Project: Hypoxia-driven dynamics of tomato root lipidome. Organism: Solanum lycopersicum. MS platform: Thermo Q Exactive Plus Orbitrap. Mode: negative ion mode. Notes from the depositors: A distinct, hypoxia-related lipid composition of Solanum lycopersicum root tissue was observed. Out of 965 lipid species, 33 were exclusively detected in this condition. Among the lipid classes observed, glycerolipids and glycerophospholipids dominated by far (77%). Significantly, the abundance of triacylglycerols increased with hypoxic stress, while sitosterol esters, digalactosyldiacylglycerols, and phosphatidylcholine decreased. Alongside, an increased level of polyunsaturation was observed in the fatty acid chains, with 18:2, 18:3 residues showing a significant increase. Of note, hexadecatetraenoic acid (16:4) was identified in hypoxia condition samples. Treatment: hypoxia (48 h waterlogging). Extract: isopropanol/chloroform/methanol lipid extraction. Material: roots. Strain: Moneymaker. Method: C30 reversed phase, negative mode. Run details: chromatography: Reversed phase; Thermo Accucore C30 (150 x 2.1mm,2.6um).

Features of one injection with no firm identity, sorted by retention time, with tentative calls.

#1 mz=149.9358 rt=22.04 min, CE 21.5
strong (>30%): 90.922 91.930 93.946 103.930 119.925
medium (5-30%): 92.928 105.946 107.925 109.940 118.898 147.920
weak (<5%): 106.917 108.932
Likely inorganic or metal-containing ion.

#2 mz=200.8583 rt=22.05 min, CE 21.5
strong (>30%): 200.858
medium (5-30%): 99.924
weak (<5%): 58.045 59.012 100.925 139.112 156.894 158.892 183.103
Likely inorganic or metal-containing ion.

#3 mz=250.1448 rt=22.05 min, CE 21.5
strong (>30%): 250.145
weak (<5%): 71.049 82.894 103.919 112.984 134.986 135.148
Likely inorganic or metal-containing ion. A better scan would help confirm this.
